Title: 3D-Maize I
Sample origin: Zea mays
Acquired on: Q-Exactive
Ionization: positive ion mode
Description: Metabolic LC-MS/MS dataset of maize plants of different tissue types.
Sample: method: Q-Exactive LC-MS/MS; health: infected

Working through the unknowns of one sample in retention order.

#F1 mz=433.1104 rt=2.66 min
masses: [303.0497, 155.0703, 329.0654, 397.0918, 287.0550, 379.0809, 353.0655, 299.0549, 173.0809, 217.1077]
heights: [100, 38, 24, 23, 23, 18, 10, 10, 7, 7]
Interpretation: Low-mass fragments fit 155.0703 C8H11O3+.

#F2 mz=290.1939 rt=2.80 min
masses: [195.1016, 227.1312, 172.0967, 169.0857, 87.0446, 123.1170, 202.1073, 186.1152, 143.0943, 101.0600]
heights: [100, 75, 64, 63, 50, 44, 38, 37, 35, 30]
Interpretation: Low-mass fragments fit 123.1170 C9H15+, 87.0446 C4H7O2+.

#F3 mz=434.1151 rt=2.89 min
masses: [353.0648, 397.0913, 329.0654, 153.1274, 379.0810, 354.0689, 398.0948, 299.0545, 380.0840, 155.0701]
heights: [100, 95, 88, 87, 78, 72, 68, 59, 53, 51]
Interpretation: Precursor loses 2 H2O to 398.0948, 3 H2O to 380.0840. Low-mass fragments fit 155.0701 C8H11O3+, 153.1274 C10H17O+.
